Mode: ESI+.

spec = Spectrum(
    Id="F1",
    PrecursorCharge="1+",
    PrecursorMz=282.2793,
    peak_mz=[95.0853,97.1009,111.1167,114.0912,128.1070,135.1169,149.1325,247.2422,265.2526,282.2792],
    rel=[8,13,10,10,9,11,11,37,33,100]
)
A weak lead: FA 18:1 amide, C18H35NO, [M+H]+. Confidence 0.61. RT 95 s.
Peak formulas, by exact mass: 95.0853 = C7H11+; 97.1009 = C7H13+; 111.1167 = C8H15+; 114.0912 = C6H12NO+; 128.1070 = C7H14NO+; 135.1169 = C10H15+; 149.1325 = C11H17+; 247.2422 = C18H31+ (H2O + NH3 lost); 265.2526 = C18H33O+ (NH3 lost); 282.2792 = precursor

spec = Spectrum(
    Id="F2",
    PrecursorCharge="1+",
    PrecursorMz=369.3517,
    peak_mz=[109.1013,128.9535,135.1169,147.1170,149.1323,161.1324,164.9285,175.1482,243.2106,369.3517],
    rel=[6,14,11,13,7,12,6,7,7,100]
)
[M+H-H2O]+ of C27H46O; best candidate, uncertain: Cholesterol, CC(C)CCCC(C)C1CCC2C3CC=C4CC(O)CCC4(C)C3CCC12C. Likely class: Steroids and steroid derivatives. Confidence 0.60. RT 101 s.
Peak formulas, by exact mass: 109.1013 = C8H13+; 135.1169 = C10H15+; 147.1170 = C11H15+; 149.1323 = C11H17+; 161.1324 = C12H17+; 175.1482 = C13H19+; 243.2106 = C18H27+; 369.3517 = precursor
Possible structures for C27H46O [M+H-H2O]+ (probability): 60% Cholesterol, CC(C)CCCC(C)C1CCC2C3CC=C4CC(O)CCC4(C)C3CCC12C; 40% something else

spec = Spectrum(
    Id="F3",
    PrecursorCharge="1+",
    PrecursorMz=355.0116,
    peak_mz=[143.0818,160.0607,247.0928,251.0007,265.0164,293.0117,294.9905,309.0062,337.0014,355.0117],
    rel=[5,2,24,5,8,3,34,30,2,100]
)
Losses from the precursor: CH2O2 to 309.0062, C2H4O2 to 294.9905. Small ions: 143.0818 C6H11N2O2+. RT 123 s.

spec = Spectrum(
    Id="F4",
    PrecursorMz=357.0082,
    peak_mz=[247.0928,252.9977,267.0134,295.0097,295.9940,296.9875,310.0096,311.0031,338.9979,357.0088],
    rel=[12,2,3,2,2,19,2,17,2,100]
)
Losses from the precursor: CH2O2 to 311.0031, C2H4O2 to 296.9875. RT 124 s.

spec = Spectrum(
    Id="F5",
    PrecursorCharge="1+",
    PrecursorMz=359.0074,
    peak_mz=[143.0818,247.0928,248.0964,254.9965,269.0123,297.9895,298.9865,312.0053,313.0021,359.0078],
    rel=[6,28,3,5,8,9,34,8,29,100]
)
Losses from the precursor: CH2O2 to 313.0021, C2H4O2 to 298.9865. Small ions: 143.0818 C6H11N2O2+. RT 127 s.

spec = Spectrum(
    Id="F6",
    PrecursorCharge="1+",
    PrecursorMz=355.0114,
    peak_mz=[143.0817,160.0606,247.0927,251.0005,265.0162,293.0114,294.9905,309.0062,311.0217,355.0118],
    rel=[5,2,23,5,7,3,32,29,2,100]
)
Losses from the precursor: CH2O2 to 309.0062, C2H4O2 to 294.9905. Small ions: 143.0817 C6H11N2O2+. RT 134 s.

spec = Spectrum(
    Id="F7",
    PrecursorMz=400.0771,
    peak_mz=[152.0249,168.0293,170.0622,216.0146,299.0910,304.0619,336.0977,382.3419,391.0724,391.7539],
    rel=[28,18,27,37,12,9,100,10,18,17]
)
Composition C16H16F2N3O5S+; not identified further. A better scan would help confirm this. RT 140 s.

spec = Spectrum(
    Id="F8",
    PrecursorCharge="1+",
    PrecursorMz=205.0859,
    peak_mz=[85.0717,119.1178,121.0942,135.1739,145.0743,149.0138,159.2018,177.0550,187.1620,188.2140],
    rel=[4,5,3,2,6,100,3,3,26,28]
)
Ion formula probably C12H13O3+. A better scan would help confirm this. Much of the strong signal is not assigned to this ion. RT 150 s.

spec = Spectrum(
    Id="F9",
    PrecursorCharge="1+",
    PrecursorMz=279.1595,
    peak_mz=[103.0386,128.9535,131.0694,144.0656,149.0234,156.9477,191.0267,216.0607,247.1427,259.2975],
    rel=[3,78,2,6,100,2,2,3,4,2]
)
C16H23O4+; most likely C16H22O4 as [M+H]+. No structure assigned. Likely class: Benzene and substituted derivatives. A better scan would help confirm this. Confidence 0.70. RT 153 s.
Peak formulas, by exact mass: 149.0234 = C8H5O3+
Possible structures for C16H22O4 [M+H]+ (probability): 22% Dibutyl phthalate, CCCCOC(=O)c1ccccc1C(=O)OCCCC; 4% Diisobutyl phthalate, CC(C)COC(=O)c1ccccc1C(=O)OCC(C)C; 4% Octyl hydrogen phthalate, CCCCCCCCOC(=O)c1ccccc1C(=O)O; 70% something else

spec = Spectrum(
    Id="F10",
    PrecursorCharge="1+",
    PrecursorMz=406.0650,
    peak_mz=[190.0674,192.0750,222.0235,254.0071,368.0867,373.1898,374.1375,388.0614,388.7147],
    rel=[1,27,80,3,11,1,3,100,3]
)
Composition C16H15F2N3NaO4S+; not identified further. A better scan would help confirm this. RT 159 s.

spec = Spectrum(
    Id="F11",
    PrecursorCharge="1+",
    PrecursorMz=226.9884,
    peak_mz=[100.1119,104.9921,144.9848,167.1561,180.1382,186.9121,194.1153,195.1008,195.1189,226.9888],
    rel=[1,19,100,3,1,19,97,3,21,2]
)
Likely salt cluster ion: C4H7O5Na4+. A better scan would help confirm this. Confidence 0.95. RT 159 s.

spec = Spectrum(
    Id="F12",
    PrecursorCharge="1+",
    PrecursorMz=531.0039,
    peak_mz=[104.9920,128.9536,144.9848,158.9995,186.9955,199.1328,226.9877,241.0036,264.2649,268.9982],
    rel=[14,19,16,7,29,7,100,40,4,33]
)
Reads as inorganic or metal-containing ion. A better scan would help confirm this. Confidence 0.78. RT 162 s.

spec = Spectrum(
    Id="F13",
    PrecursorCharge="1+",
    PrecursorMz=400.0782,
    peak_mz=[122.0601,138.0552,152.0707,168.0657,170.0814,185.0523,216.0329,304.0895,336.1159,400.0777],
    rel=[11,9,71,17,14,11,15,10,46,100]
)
Likely COc1ccnc(CS(=O)(=O)c2nc3ccc(OC(F)F)cc3[nH]2)c1OC (C16H15F2N3O5S, [M+H]+). Likely class: Benzimidazoles. Confidence 0.80. RT 163 s.
Peak formulas, by exact mass: 122.0601 = C7H8NO+; 152.0707 = C8H10NO2+ (*Cc1nccc(OC)c1OC); 185.0523 = C8H7F2N2O+ (*c1nc2ccc(OC(F)F)cc2[nH]1); 304.0895 = C15H12F2N3O2+ (CH4O3S lost); 336.1159 = C16H16F2N3O3+ (O2S lost); 400.0777 = precursor
Possible structures for C16H15F2N3O5S [M+H]+ (probability): 80% COc1ccnc(CS(=O)(=O)c2nc3ccc(OC(F)F)cc3[nH]2)c1OC; 20% something else

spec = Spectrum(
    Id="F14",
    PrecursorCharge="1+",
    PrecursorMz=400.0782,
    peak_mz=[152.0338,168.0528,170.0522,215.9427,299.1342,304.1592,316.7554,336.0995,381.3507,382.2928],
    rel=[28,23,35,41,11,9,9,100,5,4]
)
Likely COc1ccnc(CS(=O)(=O)c2nc3ccc(OC(F)F)cc3[nH]2)c1OC (C16H15F2N3O5S, [M+H]+). Likely class: Benzimidazoles. A better scan would help confirm this. Confidence 0.77. RT 164 s.
Peak formulas, by exact mass: 170.0522 = C7H6F2N3+; 336.0995 = C15H15FN3O5+ (CHFS lost)
Possible structures for C16H15F2N3O5S [M+H]+ (probability): 77% COc1ccnc(CS(=O)(=O)c2nc3ccc(OC(F)F)cc3[nH]2)c1OC; 23% something else

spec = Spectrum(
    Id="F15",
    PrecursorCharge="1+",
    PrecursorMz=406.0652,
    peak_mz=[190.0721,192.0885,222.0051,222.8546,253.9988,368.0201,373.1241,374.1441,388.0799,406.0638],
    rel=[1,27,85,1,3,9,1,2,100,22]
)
Composition C16H15F2N3NaO4S+; not identified further. Likely class: Benzimidazoles. A better scan would help confirm this. Confidence 0.97. RT 166 s.
Peak formulas, by exact mass: 192.0885 = C10H12N2O2+•; 406.0638 = precursor

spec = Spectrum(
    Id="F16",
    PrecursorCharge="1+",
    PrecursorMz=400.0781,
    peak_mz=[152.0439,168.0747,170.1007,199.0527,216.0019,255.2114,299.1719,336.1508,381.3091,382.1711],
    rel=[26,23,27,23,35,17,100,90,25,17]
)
Composition C16H16F2N3O5S+; not identified further. A better scan would help confirm this. RT 170 s.

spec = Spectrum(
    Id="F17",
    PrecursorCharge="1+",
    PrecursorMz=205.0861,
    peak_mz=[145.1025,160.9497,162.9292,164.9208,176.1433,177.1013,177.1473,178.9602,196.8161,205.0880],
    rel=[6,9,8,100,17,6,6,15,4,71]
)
Ion formula probably C12H13O3+. A better scan would help confirm this. RT 179 s.

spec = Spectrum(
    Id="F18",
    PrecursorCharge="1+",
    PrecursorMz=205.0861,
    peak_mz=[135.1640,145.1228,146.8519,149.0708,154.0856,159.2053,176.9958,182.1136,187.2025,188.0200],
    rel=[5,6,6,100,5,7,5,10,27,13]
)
Ion formula probably C12H13O3+. A better scan would help confirm this. Much of the strong signal is not assigned to this ion. RT 180 s.

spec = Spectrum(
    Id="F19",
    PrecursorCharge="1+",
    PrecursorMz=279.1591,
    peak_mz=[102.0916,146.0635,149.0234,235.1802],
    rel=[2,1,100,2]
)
C16H23O4+; most likely C16H22O4 as [M+H]+. No structure assigned. Likely class: Benzene and substituted derivatives. Confidence 0.77. RT 183 s.
Peak formulas, by exact mass: 149.0234 = C8H5O3+
Possible structures for C16H22O4 [M+H]+ (probability): 27% Dibutyl phthalate, CCCCOC(=O)c1ccccc1C(=O)OCCCC; 6% Octyl hydrogen phthalate, CCCCCCCCOC(=O)c1ccccc1C(=O)O; 6% Diisobutyl phthalate, CC(C)COC(=O)c1ccccc1C(=O)OCC(C)C; 61% something else

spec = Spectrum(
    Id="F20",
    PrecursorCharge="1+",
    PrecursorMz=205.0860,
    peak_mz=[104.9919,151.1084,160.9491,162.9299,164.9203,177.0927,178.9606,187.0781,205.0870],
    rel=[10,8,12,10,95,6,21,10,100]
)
Reads as inorganic or metal-containing ion. Confidence 0.80. RT 188 s.

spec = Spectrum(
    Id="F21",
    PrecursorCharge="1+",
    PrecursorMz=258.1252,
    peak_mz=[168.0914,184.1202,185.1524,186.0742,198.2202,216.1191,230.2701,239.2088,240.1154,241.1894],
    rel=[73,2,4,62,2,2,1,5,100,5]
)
Composition C13H21ClNO2+; not identified further. A better scan would help confirm this. RT 192 s.

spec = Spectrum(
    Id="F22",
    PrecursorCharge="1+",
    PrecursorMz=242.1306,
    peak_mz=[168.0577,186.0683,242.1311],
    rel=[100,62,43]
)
Likely threo-Dihydrobupropion, CC(NC(C)(C)C)C(O)c1cccc(Cl)c1 (C13H20ClNO, [M+H]+). Likely class: Benzene and substituted derivatives. Confidence 0.74. RT 195 s.
Peak formulas, by exact mass: 168.0577 = C9H11ClN+ (C4H10O lost); 186.0683 = C9H13ClNO+ (*NC(C)C(O)c1cccc(Cl)c1); 242.1311 = precursor
Possible structures for C13H20ClNO [M+H]+ (probability): 74% threo-Dihydrobupropion, CC(NC(C)(C)C)C(O)c1cccc(Cl)c1; 3% 2-[tert-butyl(methyl)amino]-1-(2-chlorophenyl)ethanol, CN(CC(O)c1ccccc1Cl)C(C)(C)C (in silico); 23% something else

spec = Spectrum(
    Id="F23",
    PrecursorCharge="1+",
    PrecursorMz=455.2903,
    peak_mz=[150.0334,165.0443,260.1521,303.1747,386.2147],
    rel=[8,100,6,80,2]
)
Ion formula probably C27H39N2O4+. Confidence 0.55. RT 209 s.

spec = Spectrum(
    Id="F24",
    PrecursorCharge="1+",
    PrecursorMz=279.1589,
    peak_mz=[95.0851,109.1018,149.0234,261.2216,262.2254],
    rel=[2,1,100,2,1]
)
C16H23O4+; most likely C16H22O4 as [M+H]+. No structure assigned. Likely class: Benzene and substituted derivatives. Confidence 0.99. RT 230 s.
Peak formulas, by exact mass: 149.0234 = C8H5O3+
Possible structures for C16H22O4 [M+H]+ (probability): 30% Dibutyl phthalate, CCCCOC(=O)c1ccccc1C(=O)OCCCC; 7% Diisobutyl phthalate, CC(C)COC(=O)c1ccccc1C(=O)OCC(C)C; 5% MEHP, CCCCC(CC)COC(=O)c1ccccc1C(=O)O; 58% something else

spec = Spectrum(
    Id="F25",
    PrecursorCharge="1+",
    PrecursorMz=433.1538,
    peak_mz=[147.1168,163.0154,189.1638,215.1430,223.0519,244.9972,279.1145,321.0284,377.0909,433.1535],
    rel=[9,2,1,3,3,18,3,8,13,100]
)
Formula candidates: C19H31O7P2+ (97% of fragment height). Losses from the precursor: C4H8 to 377.0909. Small ions: 147.1168 C11H15+. RT 231 s.

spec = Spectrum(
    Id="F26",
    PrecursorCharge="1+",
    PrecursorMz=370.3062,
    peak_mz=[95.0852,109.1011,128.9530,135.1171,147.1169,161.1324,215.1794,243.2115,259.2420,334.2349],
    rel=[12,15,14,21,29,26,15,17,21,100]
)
Small ions: 161.1324 C12H17+, 147.1169 C11H15+, 135.1171 C10H15+, 109.1011 C8H13+, 95.0852 C7H11+. RT 233 s.

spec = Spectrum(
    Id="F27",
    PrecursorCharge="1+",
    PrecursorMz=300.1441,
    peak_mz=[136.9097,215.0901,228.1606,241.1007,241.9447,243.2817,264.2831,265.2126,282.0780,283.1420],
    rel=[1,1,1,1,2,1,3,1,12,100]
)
Formula candidates: C14H22NO6+ (39% of fragment height). RT 239 s.

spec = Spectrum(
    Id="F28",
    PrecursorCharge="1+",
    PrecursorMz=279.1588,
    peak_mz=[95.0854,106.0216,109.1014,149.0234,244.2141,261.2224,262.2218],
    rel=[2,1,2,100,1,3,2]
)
C16H23O4+; most likely C16H22O4 as [M+H]+. No structure assigned. Likely class: Benzene and substituted derivatives. Confidence 0.99. RT 241 s.
Peak formulas, by exact mass: 149.0234 = C8H5O3+
Possible structures for C16H22O4 [M+H]+ (probability): 30% Dibutyl phthalate, CCCCOC(=O)c1ccccc1C(=O)OCCCC; 7% Diisobutyl phthalate, CC(C)COC(=O)c1ccccc1C(=O)OCC(C)C; 5% MEHP, CCCCC(CC)COC(=O)c1ccccc1C(=O)O; 58% something else

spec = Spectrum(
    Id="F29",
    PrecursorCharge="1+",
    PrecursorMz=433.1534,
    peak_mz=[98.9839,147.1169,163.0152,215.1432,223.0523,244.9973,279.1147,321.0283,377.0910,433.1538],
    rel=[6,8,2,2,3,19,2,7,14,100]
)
Formula candidates: C24H27NaO4P+ (94% of fragment height). Losses from the precursor: C4H8 to 377.0910. Small ions: 147.1169 C11H15+. RT 243 s.

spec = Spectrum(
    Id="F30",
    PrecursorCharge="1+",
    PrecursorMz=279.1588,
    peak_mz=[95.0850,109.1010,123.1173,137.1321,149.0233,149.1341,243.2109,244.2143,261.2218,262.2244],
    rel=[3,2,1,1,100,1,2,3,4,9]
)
C16H23O4+; most likely C16H22O4 as [M+H]+. No structure assigned. Likely class: Benzene and substituted derivatives. Confidence 0.98. RT 261 s.
Peak formulas, by exact mass: 149.0233 = C8H5O3+
Possible structures for C16H22O4 [M+H]+ (probability): 30% Dibutyl phthalate, CCCCOC(=O)c1ccccc1C(=O)OCCCC; 7% Diisobutyl phthalate, CC(C)COC(=O)c1ccccc1C(=O)OCC(C)C; 5% MEHP, CCCCC(CC)COC(=O)c1ccccc1C(=O)O; 58% something else

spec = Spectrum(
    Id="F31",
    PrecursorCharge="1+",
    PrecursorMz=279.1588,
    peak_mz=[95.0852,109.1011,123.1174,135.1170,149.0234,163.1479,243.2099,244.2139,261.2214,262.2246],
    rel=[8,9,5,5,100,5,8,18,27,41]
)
C16H23O4+; most likely C16H22O4 as [M+H]+. No structure assigned. Likely class: Benzene and substituted derivatives. A better scan would help confirm this. Confidence 0.91. RT 272 s.
Peak formulas, by exact mass: 95.0852 = C7H11+; 109.1011 = C8H13+; 123.1174 = C9H15+; 135.1170 = C10H15+; 149.0234 = C8H5O3+; 163.1479 = C12H19+
Possible structures for C16H22O4 [M+H]+ (probability): 30% Dibutyl phthalate, CCCCOC(=O)c1ccccc1C(=O)OCCCC; 10% Diisobutyl phthalate, CC(C)COC(=O)c1ccccc1C(=O)OCC(C)C; 7% MEHP, CCCCC(CC)COC(=O)c1ccccc1C(=O)O; 5% Octyl hydrogen phthalate, CCCCCCCCOC(=O)c1ccccc1C(=O)O; 48% something else

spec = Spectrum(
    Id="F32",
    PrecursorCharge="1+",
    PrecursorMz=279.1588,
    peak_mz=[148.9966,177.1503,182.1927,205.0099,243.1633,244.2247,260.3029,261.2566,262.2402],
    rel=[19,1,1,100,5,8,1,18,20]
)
Ion formula probably C16H23O4+. A better scan would help confirm this. Much of the strong signal is not assigned to this ion. RT 272 s.

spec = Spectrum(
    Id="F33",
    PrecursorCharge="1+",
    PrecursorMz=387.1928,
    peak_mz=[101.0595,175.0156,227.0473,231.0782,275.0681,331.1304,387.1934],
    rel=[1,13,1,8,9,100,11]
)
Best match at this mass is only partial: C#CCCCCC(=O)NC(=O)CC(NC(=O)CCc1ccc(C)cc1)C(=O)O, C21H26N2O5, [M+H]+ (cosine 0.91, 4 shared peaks). Formula candidates: C19H32O6P+ (100% of fragment height). Losses from the precursor: C4H8 to 331.1304. RT 273 s.

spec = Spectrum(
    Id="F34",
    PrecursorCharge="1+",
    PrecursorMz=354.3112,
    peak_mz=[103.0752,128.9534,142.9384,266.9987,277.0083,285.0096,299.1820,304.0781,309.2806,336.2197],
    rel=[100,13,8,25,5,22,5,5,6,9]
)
Reads as siloxane background ion. A better scan would help confirm this. Confidence 0.93. RT 274 s.

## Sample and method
Source: Homo sapiens
Preparation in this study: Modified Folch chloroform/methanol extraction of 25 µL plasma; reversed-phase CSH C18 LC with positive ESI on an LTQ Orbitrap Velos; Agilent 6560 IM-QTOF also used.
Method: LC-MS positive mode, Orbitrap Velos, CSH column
Extract: modified Folch chloroform/methanol
Material: plasma
Dataset: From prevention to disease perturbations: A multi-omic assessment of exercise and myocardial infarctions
